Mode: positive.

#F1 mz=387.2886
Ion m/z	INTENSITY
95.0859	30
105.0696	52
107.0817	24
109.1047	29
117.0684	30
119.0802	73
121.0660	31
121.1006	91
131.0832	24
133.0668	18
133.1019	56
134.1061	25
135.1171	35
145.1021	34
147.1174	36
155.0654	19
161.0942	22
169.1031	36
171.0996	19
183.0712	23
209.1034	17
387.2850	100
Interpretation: Fragments with one fitting formula: 147.1174 C11H15+, 133.1019 C10H13+, 119.0802 C4H11N2O2+. Retention 7.2 min.

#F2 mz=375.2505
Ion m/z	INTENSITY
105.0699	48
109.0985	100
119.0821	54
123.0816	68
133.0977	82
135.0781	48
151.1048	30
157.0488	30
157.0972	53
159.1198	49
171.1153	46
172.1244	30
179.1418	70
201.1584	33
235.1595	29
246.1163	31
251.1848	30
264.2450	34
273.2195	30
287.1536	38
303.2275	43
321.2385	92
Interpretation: Assigned ions: 321.2385 C18H34NaO3+, 303.2275 C18H32NaO2+, 157.0488 C7H9O4+, 135.0781 C7H12NaO+, 123.0816 C8H11O+, 105.0699 C8H9+. Tentative composition C21H36NaO4+. Retention 7.2 min.

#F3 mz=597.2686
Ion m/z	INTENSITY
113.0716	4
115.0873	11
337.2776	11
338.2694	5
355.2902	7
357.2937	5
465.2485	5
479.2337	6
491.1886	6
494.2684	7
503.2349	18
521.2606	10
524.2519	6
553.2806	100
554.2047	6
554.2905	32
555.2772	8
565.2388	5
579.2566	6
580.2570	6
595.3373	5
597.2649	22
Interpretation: Precursor loses CO2 to 553.2806. Main product ions: 579.2566 C31H40NaO9+, 565.2388 C30H38NaO9+, 553.2806 C30H42NaO8+. Tentative composition C31H42NaO10+. Retention 7.0 min.

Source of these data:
Species: Oculina patagonica
Mass spectrometer: maXis
Method: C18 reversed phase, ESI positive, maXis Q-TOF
Material: coral tissue
Setting: 28 °C
Treatment: coral with the two vibrios in the same membrane
Data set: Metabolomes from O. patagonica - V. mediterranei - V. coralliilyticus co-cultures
Keywords: Coral, vibrio, Coral bleaching
Repository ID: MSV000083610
